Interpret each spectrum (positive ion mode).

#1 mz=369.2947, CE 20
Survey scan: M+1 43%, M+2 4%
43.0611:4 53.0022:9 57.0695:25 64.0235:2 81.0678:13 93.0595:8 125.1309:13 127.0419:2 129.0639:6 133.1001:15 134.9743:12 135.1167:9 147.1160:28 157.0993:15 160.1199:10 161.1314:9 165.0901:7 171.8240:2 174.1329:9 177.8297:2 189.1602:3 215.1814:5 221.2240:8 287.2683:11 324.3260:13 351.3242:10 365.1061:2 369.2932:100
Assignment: Low-mass fragments fit 165.0901 C10H13O2+, 161.1314 C12H17+, 147.1160 C11H15+, 133.1001 C10H13+, 57.0695 C4H9+. RT = 18.3 min

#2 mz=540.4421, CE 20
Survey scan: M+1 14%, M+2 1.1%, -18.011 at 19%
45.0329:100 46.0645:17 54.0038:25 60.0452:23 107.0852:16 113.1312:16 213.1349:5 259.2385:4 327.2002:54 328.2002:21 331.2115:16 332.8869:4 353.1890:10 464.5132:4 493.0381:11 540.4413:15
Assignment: Low-mass fragments fit 113.1312 C8H17+, 107.0852 C8H11+, 46.0645 C2H8N+, 45.0329 C2H5O+. RT = 18.3 min

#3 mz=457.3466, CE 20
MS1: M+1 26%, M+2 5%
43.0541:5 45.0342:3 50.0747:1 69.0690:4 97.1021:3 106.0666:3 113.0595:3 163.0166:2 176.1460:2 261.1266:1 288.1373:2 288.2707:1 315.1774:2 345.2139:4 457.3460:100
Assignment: Low-mass fragments fit 69.0690 C5H9+, 43.0541 C3H7+. RT = 18.3 min

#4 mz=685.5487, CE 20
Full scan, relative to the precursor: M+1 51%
45.0325:8[C2H5O+] 95.0853:4 111.1159:4 115.0851:5 147.1157:4[C11H15+] 150.1337:3 153.0341:5 159.1171:4 184.0686:3 317.1758:3 317.2061:100[C18H30NaO3+] 317.2430:3 318.2103:8 319.2238:11[C20H31O3+] 369.2173:3 618.5095:3 683.9711:7 685.5482:97[precursor]
Assignment: Likely the lipid CE 18:3;O (C45H74O3, [M+Na]+). Estimated probability 0.75. RT = 18.3 min

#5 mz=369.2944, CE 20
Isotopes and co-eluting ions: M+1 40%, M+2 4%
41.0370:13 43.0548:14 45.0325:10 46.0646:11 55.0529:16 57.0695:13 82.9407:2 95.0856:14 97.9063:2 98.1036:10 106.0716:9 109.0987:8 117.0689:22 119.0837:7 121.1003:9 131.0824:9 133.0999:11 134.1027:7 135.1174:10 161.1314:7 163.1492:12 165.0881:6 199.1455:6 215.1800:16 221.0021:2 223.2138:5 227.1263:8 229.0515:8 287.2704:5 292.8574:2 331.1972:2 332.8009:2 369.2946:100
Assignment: Low-mass fragments fit 161.1314 C12H17+, 133.0999 C10H13+, 121.1003 C9H13+, 117.0689 C9H9+, 57.0695 C4H9+, 46.0646 C2H8N+. RT = 18.3 min

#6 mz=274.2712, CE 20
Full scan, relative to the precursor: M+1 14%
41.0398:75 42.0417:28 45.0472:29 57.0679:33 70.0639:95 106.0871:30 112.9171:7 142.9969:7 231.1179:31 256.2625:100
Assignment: Losses from the precursor: H2O to 256.2625. RT = 18.3 min

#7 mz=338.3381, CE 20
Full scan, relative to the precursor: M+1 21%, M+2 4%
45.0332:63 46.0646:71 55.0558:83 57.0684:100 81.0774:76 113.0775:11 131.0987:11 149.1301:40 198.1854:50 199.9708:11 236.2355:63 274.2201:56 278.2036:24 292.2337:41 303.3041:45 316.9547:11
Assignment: The ion is C22H44NO+. This scan alone may not settle the call. RT = 18.3 min

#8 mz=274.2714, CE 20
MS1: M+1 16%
42.0337:6[C2H4N+] 43.0322:15 43.0536:11[C3H7+] 44.0500:24[C2H6N+] 45.0325:13[C2H5O+] 56.0487:9[C3H6N+] 57.0700:13[C4H9+] 85.0484:5 127.1553:2 217.2748:2 256.2608:22[C16H34NO+] 274.2712:100[precursor]
Assignment: Likely Lauryldiethanolamine, CCCCCCCCCCCCN(CCO)CCO or a close isomer (C16H35NO2, [M+H]+). Estimated probability 0.77. RT = 18.3 min.
Structure candidates for C16H35NO2 [M+H]+, most likely first: Lauryldiethanolamine, CCCCCCCCCCCCN(CCO)CCO: 0.77; other: 0.23

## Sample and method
Species: Homo sapiens
MS platform: Bruker TIMS tof MS
Study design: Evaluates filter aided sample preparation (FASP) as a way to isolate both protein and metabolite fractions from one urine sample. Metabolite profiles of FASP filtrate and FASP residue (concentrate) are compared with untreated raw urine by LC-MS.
Run details: extract: FASP residue (concentrate); material: urine; chromatography: Reversed phase; Bruker Intensity Solo 1.8 C18-2 (2.1 × 100 mm 1.8 μm 90 Å)
Data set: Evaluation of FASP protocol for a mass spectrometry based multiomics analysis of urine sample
